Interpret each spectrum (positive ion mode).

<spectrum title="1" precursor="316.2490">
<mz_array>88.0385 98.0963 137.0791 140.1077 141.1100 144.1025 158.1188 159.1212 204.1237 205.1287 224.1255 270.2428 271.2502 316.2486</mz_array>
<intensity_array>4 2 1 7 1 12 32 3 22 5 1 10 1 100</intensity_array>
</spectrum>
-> Tentative composition C17H34NO4+. A better scan would help confirm this. Observed at 180 s.

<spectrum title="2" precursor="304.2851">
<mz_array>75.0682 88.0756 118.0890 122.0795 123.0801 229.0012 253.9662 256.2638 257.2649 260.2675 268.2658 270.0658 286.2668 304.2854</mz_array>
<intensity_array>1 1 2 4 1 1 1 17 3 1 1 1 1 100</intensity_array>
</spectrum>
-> Tentative composition C17H38NO3+. A better scan would help confirm this. Estimated probability 0.84. Observed at 202 s.
Peaks:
304.2854 = precursor
256.2638 = C16H34NO+ (CH4O2 lost)
88.0756 = C4H10NO+

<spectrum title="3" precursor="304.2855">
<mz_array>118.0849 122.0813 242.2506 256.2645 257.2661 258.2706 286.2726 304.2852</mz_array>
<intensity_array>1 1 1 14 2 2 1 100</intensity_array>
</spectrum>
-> Tentative composition C17H38NO3+. A better scan would help confirm this. Observed at 204 s.

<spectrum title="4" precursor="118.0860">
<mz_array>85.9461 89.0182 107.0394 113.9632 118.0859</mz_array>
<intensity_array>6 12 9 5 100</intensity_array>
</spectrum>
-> Composition C5H12NO2+; not identified further. Observed at 236 s.

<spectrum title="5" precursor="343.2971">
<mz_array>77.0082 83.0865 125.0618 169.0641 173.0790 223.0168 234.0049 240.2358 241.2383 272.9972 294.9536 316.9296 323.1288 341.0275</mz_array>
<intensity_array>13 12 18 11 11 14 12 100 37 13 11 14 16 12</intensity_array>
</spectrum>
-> Tentative composition C19H39N2O3+. A better scan would help confirm this. Some main peaks are unassigned, so the spectrum may be mixed. Observed at 189 s.

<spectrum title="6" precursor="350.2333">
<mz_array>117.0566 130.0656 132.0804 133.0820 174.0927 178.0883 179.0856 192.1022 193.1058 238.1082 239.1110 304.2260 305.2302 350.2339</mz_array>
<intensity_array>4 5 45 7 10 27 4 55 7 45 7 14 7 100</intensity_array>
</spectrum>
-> Composition C20H32NO4+; not identified further. A better scan would help confirm this. Estimated probability 0.94. Observed at 187 s.
Peaks:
350.2339 = precursor
304.2260 = C19H30NO2+ (CH2O2 lost)
192.1022 = C11H14NO2+ (C9H18O2 lost)
179.0856 = C14H11+ (C6H21NO4 lost)
132.0804 = C9H10N+
130.0656 = C9H8N+
Candidates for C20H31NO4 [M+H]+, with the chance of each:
CC(C)(C)OC(=O)CCNC(Cc1ccccc1)C(=O)OC(C)(C)C: 12%
not listed: 88%

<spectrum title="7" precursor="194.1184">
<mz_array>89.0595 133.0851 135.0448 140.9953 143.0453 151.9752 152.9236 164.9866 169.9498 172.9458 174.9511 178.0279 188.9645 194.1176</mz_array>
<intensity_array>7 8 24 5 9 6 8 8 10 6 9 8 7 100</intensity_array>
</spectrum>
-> Tentative composition C11H16NO2+. A better scan would help confirm this. Observed at 214 s.

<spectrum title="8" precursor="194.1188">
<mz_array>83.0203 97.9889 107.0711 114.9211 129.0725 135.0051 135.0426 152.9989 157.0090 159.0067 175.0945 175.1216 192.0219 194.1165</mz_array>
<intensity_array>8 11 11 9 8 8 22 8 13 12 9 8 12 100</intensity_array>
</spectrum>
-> Tentative composition C11H16NO2+. A better scan would help confirm this. Observed at 245 s.

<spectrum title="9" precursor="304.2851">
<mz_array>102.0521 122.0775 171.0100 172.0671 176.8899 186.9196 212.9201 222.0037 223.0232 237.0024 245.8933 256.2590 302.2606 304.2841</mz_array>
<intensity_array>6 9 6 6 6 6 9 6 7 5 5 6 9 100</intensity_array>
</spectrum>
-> Tentative composition C17H38NO3+. A better scan would help confirm this. Observed at 197 s.

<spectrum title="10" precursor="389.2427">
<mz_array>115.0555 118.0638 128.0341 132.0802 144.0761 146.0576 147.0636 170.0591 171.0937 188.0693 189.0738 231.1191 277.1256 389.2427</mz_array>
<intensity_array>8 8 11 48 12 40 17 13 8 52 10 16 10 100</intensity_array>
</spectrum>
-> C22H33N2O4+; most likely C22H32N2O4 as [M+H]+. No structure assigned. Likely class: Carboxylic acids and derivatives. Estimated probability 0.82. Observed at 186 s.
Peaks:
389.2427 = precursor
188.0693 = C11H10NO2+
170.0591 = C11H8NO+
132.0802 = C9H10N+
128.0341 = C5H6NO3+
118.0638 = C8H8N+
Candidates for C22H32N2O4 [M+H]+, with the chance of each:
O=C(CCCCCCCCCCO)NC(Cc1c[nH]c2ccccc12)C(=O)O: 38%
CC(O)CCCCCCCCC(=O)NC(Cc1c[nH]c2ccccc12)C(=O)O (in silico): 5%
not listed: 57%

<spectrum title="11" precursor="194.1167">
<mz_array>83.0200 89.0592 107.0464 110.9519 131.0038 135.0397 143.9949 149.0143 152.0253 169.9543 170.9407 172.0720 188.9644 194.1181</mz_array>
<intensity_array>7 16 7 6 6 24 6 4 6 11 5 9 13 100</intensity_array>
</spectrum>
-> Tentative composition C11H16NO2+. Observed at 246 s.

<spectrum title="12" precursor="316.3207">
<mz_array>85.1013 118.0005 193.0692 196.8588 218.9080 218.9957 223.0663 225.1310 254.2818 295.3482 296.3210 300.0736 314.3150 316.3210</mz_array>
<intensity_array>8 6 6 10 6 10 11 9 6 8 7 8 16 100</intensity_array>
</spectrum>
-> Composition C19H42NO2+; not identified further. Observed at 240 s.

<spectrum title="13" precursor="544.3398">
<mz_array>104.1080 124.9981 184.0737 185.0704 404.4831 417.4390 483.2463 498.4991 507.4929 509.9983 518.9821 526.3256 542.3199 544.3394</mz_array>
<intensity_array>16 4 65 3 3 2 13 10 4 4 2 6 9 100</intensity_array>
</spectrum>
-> Tentatively the lipid LPC 20:4 (C28H50NO7P, [M+H]+). A better scan would help confirm this. Estimated probability 0.60. Observed at 252 s.
Peaks:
544.3394 = precursor
526.3256 = C28H49NO6P+ (H2O lost)

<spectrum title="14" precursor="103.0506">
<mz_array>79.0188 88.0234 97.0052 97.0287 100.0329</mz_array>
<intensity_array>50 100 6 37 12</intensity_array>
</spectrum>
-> Tentative composition C3H7N2O2+. Some main peaks are unassigned, so the spectrum may be mixed. Observed at 239 s.

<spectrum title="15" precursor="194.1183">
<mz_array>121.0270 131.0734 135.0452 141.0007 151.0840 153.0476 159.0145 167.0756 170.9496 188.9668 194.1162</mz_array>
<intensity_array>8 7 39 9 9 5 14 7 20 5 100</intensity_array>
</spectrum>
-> Tentative composition C11H16NO2+. A better scan would help confirm this. Observed at 227 s.

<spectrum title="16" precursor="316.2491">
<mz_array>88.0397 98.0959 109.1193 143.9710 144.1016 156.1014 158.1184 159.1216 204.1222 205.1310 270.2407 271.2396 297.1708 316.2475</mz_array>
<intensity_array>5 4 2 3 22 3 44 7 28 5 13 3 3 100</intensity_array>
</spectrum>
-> Composition C17H34NO4+; not identified further. Likely class: Carboxylic acids and derivatives. Estimated probability 1.00. Observed at 181 s.
Peaks:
316.2475 = precursor
270.2407 = C16H32NO2+ (CH2O2 lost)
204.1222 = C9H18NO4+ (C8H16 lost)
156.1014 = C8H14NO2+ (C9H20O2 lost)
144.1016 = C7H14NO2+ (C10H20O2 lost)
98.0959 = C6H12N+
88.0397 = C3H6NO2+

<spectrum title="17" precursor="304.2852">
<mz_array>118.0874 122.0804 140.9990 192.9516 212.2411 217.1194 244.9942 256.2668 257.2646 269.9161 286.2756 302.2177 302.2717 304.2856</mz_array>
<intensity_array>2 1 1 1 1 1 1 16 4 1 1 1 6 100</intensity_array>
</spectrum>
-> Tentative composition C17H38NO3+. A better scan would help confirm this. Observed at 205 s.

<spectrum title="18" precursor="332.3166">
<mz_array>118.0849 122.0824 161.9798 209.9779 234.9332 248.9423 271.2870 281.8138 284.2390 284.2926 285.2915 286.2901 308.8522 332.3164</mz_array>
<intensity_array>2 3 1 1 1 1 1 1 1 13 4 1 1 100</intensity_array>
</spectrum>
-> Tentative composition C19H42NO3+. A better scan would help confirm this. Estimated probability 0.81. Observed at 243 s.
Peaks:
332.3164 = precursor
284.2926 = C18H38NO+ (CH4O2 lost)
118.0849 = C5H12NO2+

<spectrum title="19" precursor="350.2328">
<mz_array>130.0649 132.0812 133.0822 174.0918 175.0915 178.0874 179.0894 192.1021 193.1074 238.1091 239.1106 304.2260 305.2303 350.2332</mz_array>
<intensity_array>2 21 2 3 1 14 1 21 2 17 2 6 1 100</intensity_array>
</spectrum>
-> Composition C20H32NO4+; not identified further. A better scan would help confirm this. Estimated probability 0.94. Observed at 185 s.
Peaks:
350.2332 = precursor
304.2260 = C19H30NO2+ (CH2O2 lost)
192.1021 = C11H14NO2+ (C9H18O2 lost)
174.0918 = C11H12NO+ (C9H20O3 lost)
132.0812 = C9H10N+
130.0649 = C9H8N+
Candidates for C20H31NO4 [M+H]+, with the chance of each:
CC(C)(C)OC(=O)CCNC(Cc1ccccc1)C(=O)OC(C)(C)C: 12%
not listed: 88%

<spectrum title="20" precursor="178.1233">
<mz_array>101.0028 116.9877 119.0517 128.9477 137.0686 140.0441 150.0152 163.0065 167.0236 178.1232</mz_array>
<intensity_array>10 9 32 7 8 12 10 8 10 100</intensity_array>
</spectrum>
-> Tentative composition C11H16NO+. A better scan would help confirm this. Observed at 214 s.

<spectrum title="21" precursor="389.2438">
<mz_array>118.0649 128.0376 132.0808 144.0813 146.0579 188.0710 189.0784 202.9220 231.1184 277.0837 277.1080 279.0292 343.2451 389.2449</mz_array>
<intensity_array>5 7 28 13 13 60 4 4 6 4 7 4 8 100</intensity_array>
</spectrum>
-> C22H33N2O4+; most likely C22H32N2O4 as [M+H]+. No structure assigned. Likely class: Carboxylic acids and derivatives. Estimated probability 0.80. Observed at 185 s.
Peaks:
389.2449 = precursor
188.0710 = C11H10NO2+
144.0813 = C10H10N+
132.0808 = C9H10N+
118.0649 = C8H8N+
Candidates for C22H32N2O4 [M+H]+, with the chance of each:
O=C(CCCCCCCCCCO)NC(Cc1c[nH]c2ccccc12)C(=O)O: 38%
CC(O)CCCCCCCCC(=O)NC(Cc1c[nH]c2ccccc12)C(=O)O (in silico): 4%
not listed: 58%

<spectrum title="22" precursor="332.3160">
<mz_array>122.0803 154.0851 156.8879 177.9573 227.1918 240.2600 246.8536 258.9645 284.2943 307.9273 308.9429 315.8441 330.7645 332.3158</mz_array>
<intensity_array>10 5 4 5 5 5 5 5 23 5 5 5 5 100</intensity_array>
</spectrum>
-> Tentative composition C19H42NO3+. Observed at 241 s.

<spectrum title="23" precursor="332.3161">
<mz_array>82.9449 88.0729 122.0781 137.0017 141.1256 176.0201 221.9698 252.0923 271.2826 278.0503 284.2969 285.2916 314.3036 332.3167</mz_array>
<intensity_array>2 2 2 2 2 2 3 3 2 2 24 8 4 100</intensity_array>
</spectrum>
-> Tentative composition C19H42NO3+. A better scan would help confirm this. Observed at 242 s.

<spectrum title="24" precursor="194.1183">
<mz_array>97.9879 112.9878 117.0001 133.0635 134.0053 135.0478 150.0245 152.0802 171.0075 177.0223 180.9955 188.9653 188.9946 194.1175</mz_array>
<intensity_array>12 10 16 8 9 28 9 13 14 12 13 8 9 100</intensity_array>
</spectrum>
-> Tentative composition C11H16NO2+. A better scan would help confirm this. Some main peaks are unassigned, so the spectrum may be mixed. Observed at 212 s.

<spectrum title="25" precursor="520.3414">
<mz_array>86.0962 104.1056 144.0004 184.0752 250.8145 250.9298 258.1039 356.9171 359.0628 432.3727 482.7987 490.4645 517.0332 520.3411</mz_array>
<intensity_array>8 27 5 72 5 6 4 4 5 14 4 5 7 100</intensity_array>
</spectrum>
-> Tentatively the lipid LPC 18:2 (C26H50NO7P, [M+H]+). Estimated probability 0.65. Observed at 251 s.
Peaks:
520.3411 = precursor
184.0752 = C12H10NO+
104.1056 = C5H14NO+
86.0962 = C5H12N+

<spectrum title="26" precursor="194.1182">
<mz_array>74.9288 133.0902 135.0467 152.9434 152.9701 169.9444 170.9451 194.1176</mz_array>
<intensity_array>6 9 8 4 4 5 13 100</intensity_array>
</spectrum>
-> Tentative composition C11H16NO2+. A better scan would help confirm this. Observed at 244 s.

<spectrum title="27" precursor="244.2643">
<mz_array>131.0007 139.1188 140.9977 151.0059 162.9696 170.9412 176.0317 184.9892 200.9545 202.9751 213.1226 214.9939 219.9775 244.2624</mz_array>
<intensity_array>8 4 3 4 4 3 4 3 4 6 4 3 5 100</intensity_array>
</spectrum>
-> Tentative composition C15H34NO+. A better scan would help confirm this. Observed at 197 s.

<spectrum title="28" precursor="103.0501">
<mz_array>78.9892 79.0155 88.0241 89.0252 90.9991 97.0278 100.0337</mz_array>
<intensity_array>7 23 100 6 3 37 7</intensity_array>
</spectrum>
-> Tentative composition C3H7N2O2+. A better scan would help confirm this. Some main peaks are unassigned, so the spectrum may be mixed. Observed at 249 s.

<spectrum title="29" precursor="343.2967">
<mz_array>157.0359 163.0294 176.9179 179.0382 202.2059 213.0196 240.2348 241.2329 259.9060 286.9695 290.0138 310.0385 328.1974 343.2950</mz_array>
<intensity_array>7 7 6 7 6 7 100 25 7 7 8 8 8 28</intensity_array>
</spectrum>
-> Tentative composition C19H39N2O3+. Some main peaks are unassigned, so the spectrum may be mixed. Observed at 187 s.

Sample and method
Sample origin: Mus musculus
Instrument: Bruker impact HD (Q-TOF)
Study design: Untargeted metabolomics of maternal and fetal samples from mice at embryonic day 15.5 in a maternal immune stimulation (MIA) pregnancy model.
Sample metadata: time: embryonic day 15.5
Study: Maternal and fetal metabolites during MIA (mosue) E15.5
